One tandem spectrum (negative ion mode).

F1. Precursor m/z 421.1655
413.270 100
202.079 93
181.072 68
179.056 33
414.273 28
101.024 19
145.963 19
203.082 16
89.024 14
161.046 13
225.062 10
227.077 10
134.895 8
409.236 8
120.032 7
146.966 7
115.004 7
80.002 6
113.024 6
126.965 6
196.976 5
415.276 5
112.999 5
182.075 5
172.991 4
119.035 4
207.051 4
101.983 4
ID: Fragments with one fitting formula: 161.046 C6H9O5-, 115.004 C4H3O4-, 113.024 C5H5O3-, 101.024 C4H5O3-, 89.024 C3H5O3-.
